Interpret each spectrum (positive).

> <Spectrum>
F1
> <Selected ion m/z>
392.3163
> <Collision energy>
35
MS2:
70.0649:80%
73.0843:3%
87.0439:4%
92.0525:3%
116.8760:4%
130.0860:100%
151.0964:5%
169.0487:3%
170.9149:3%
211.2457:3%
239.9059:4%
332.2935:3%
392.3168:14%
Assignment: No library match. Ranked ion formulas (unconfirmed): C24H42NO3+ 0.36. Small ions: 130.0860 C6H12NO2+, 70.0649 C4H8N+. Possible markers: 70.0649 (proline immonium). Elutes at 178 s.

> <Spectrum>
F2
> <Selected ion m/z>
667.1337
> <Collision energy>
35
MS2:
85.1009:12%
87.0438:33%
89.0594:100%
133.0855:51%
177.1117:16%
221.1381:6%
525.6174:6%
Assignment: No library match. Ranked ion formulas (unconfirmed): C25H31O21+ 0.91. If right, neutral C25H30O21, [M+H]+. Under C25H31O21+: main product ions: 221.1381 C10H21O5+, 177.1117 C8H17O4+, 89.0594 C4H9O2+, 87.0438 C4H7O2+, 85.1009 C6H13+. The spectrum may be mixed. Elutes at 158 s.

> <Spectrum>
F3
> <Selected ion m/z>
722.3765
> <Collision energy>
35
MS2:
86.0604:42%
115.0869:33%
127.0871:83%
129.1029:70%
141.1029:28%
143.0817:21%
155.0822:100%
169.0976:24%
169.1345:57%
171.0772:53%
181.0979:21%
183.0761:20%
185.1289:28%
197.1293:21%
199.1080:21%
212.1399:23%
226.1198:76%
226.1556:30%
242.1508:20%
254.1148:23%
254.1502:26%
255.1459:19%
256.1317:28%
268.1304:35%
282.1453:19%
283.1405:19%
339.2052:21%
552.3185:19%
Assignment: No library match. No formula scored well. Small ions: 143.0817 C6H11N2O2+, 86.0604 C4H8NO+. The spectrum may be mixed. Elutes at 97 s.

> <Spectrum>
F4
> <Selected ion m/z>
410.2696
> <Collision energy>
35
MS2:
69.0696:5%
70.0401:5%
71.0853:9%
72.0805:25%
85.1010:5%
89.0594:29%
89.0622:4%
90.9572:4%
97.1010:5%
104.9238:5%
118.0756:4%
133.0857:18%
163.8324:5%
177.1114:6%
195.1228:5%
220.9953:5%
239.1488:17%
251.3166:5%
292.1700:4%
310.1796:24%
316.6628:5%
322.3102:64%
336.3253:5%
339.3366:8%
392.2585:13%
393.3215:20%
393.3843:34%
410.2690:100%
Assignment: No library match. No formula scored well. Small ions: 97.1010 C7H13+, 89.0594 C4H9O2+, 85.1010 C6H13+, 72.0805 C4H10N+, 71.0853 C5H11+, 70.0401 C2H4N3+, 69.0696 C5H9+. Possible markers: 89.0594 (polyethylene glycol unit). The spectrum may be mixed. Elutes at 141 s.

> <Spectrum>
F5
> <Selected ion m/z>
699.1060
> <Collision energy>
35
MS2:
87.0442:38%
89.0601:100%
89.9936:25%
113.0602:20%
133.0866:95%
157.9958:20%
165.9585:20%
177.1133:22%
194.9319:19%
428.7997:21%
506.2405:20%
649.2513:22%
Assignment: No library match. No formula scored well. Small ions: 89.0601 C4H9O2+, 87.0442 C4H7O2+. Possible markers: 89.0601 (polyethylene glycol unit). Elutes at 89 s.

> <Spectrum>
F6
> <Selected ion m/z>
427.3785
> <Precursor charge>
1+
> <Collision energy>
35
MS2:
85.0282:100% C4H5O2+
140.0861:8%
142.1588:8%
369.3010:12%
388.9168:9%
Assignment: Ion formula probably C26H51O4+. A better scan would help confirm this. Elutes at 161 s.
Possible structures for C26H50O4 [M+H]+ (probability): 12% Dioctyl sebacate, CCCCCCCCOC(=O)CCCCCCCCC(=O)OCCCCCCCC; 3% 2-(2-hydroxyethoxy)ethyl (Z)-docos-13-enoate, CCCCCCCCC=CCCCCCCCCCCCC(=O)OCCOCCO; 85% something else

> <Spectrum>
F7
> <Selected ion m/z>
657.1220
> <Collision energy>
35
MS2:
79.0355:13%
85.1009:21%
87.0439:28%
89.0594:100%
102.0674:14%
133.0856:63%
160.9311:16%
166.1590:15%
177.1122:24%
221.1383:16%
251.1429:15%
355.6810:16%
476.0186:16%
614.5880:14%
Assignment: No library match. No formula scored well. Small ions: 166.1590 C11H20N+, 89.0594 C4H9O2+, 87.0439 C4H7O2+, 85.1009 C6H13+. Possible markers: 89.0594 (polyethylene glycol unit). Elutes at 142 s.

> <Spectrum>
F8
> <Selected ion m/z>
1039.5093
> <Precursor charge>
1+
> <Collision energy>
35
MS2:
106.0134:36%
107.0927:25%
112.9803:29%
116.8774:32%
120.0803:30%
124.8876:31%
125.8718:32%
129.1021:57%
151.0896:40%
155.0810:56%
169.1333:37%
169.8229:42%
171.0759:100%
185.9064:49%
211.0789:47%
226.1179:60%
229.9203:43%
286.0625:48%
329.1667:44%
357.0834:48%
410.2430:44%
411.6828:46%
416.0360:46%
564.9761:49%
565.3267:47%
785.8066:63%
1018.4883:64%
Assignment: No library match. No formula scored well. Small ions: 171.0759 C7H11N2O3+, 169.1333 C9H17N2O+, 155.0810 C7H11N2O2+, 129.1021 C6H13N2O+, 120.0803 C8H10N+. Possible markers: 120.0803 (phenylalanine immonium). Elutes at 91 s.

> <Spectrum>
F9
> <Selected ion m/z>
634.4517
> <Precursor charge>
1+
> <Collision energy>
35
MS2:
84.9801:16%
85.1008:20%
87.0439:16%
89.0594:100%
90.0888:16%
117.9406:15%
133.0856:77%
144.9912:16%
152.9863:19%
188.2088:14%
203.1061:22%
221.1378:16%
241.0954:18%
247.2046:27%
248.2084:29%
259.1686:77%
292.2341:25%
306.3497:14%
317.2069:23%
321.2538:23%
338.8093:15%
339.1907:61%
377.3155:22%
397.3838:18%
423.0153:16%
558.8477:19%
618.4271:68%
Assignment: Composition C33H64NO10+; not identified further. A better scan would help confirm this. Elutes at 135 s.

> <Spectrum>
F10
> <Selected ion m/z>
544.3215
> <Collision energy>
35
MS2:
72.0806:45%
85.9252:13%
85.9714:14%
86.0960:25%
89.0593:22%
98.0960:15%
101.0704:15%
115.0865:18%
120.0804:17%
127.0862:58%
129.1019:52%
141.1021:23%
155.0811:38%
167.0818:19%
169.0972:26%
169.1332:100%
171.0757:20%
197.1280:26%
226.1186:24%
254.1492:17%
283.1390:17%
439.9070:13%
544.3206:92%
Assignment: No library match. Ranked ion formulas (unconfirmed): C26H46N3O9+ 0.57. If right, neutral C26H45N3O9, [M+H]+. Under C26H46N3O9+: assigned ions: 283.1390 C11H23O8+, 254.1492 C12H20N3O3+, 226.1186 C10H16N3O3+, 197.1280 C10H17N2O2+, 171.0757 C7H11N2O3+, 169.1332 C9H17N2O+, 169.0972 C8H13N2O2+, 167.0818 C8H11N2O2+, 155.0811 C7H11N2O2+, 141.1021 C7H13N2O+, 129.1019 C6H13N2O+, 127.0862 C6H11N2O+, 120.0804 C8H10N+, 115.0865 C5H11N2O+, 101.0704 C4H9N2O+, 98.0960 C6H12N+, 89.0593 C4H9O2+, 86.0960 C5H12N+, 72.0806 C4H10N+. Elutes at 97 s.

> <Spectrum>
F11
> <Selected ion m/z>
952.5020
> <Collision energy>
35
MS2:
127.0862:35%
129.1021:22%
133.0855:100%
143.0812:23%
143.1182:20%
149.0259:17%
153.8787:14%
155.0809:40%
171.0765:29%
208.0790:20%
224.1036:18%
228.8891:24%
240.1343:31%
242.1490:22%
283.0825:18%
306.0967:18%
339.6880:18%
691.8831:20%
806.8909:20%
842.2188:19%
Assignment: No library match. No formula scored well. Small ions: 155.0809 C7H11N2O2+, 143.0812 C6H11N2O2+, 129.1021 C6H13N2O+, 127.0862 C6H11N2O+. Elutes at 91 s.

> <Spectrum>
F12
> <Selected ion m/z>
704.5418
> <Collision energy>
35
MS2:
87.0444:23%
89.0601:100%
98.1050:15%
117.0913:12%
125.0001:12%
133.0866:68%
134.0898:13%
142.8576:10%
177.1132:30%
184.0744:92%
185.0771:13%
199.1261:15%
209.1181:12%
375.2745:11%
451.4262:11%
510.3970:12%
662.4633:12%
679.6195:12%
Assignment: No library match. No formula scored well. Small ions: 89.0601 C4H9O2+, 87.0444 C4H7O2+. Possible markers: 89.0601 (polyethylene glycol unit). The spectrum may be mixed. Elutes at 170 s.

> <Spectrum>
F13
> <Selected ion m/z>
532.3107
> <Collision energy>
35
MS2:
89.0594:46% C4H9O2+
121.0647:26% C8H9O+
125.8672:23%
133.0855:44%
277.2158:38% C18H29O2+
283.9092:25%
403.2328:39% C20H35O8+
515.3567:100%
Assignment: Ion formula probably C26H46NO10+. This spectrum alone may not be enough to confirm it. Elutes at 155 s.

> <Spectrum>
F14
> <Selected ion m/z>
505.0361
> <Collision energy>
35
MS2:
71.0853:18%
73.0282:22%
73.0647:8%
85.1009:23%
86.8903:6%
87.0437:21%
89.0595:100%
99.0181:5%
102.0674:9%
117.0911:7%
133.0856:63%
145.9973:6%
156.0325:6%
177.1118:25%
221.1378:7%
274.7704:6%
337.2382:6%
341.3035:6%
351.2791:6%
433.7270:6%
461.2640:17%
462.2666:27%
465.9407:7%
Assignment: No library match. Ranked ion formulas (unconfirmed): C18H18O15P+ 0.08. Small ions: 117.0911 C6H13O2+, 99.0181 C3H3N2O2+, 89.0595 C4H9O2+, 87.0437 C4H7O2+, 85.1009 C6H13+, 73.0647 C4H9O+, 73.0282 C3H5O2+, 71.0853 C5H11+. Possible markers: 89.0595 (polyethylene glycol unit). The spectrum may be mixed. Elutes at 175 s.

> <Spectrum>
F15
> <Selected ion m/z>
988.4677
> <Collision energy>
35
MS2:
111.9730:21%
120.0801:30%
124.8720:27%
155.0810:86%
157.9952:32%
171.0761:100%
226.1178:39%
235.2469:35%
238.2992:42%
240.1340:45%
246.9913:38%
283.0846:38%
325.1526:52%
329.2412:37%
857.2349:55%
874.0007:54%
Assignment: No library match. No formula scored well. Small ions: 171.0761 C7H11N2O3+, 155.0810 C7H11N2O2+, 120.0801 C8H10N+. Possible markers: 120.0801 (phenylalanine immonium). Elutes at 90 s.

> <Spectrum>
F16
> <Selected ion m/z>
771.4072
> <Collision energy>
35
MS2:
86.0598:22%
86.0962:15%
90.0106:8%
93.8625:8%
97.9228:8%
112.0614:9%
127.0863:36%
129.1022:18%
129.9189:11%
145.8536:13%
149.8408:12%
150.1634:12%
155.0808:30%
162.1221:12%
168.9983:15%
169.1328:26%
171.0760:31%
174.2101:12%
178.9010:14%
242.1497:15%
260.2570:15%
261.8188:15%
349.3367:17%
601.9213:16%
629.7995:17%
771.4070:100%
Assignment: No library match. No formula scored well. Small ions: 171.0760 C7H11N2O3+, 169.1328 C9H17N2O+, 155.0808 C7H11N2O2+, 129.1022 C6H13N2O+, 127.0863 C6H11N2O+, 86.0962 C5H12N+, 86.0598 C4H8NO+. Possible markers: 86.0962 (leucine or isoleucine immonium). Elutes at 95 s.

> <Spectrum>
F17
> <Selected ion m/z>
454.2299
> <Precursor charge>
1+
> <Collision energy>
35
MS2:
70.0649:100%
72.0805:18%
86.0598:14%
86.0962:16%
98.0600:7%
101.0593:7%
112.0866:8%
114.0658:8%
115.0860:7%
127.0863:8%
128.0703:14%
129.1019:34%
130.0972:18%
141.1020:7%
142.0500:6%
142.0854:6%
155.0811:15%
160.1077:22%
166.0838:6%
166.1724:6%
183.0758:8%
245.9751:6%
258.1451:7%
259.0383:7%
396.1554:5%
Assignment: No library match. No formula scored well. Small ions: 160.1077 C6H14N3O2+, 155.0811 C7H11N2O2+, 142.0500 C6H8NO3+, 141.1020 C7H13N2O+, 130.0972 C5H12N3O+, 129.1019 C6H13N2O+, 128.0703 C6H10NO2+, 127.0863 C6H11N2O+, 115.0860 C5H11N2O+, 114.0658 C4H8N3O+, 112.0866 C5H10N3+, 101.0593 C5H9O2+, 98.0600 C5H8NO+, 86.0962 C5H12N+, 86.0598 C4H8NO+, 72.0805 C4H10N+, 70.0649 C4H8N+. Possible markers: 86.0962 (leucine or isoleucine immonium), 70.0649 (proline immonium). The spectrum may be mixed. Elutes at 100 s.

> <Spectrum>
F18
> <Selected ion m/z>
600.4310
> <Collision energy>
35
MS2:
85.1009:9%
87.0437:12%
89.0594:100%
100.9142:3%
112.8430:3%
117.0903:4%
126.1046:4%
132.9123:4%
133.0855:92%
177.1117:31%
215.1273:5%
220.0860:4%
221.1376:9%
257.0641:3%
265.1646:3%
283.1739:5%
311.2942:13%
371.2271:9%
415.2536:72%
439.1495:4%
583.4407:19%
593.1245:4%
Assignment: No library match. No formula scored well. Small ions: 89.0594 C4H9O2+, 87.0437 C4H7O2+, 85.1009 C6H13+. Possible markers: 89.0594 (polyethylene glycol unit). The spectrum may be mixed. Elutes at 167 s.

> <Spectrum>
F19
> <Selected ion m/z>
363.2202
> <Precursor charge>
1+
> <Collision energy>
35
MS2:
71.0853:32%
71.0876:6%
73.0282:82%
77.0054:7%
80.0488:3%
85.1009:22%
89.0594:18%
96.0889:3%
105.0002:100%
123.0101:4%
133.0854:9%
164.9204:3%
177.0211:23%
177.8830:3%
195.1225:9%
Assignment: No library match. Ranked ion formulas (unconfirmed): C18H35O5S+ 0.10. Small ions: 89.0594 C4H9O2+, 85.1009 C6H13+, 73.0282 C3H5O2+, 71.0853 C5H11+. Possible markers: 89.0594 (polyethylene glycol unit). Elutes at 138 s.

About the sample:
Organism: Homo sapiens
Acquired on: Obitrap ID-X Tribrid
Decomposition stage: Fresh
Clinical group: deceased body donor
Method: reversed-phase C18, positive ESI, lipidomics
Time: 2-10 days (fresh, pre-placement)
Material: tibial bone
Data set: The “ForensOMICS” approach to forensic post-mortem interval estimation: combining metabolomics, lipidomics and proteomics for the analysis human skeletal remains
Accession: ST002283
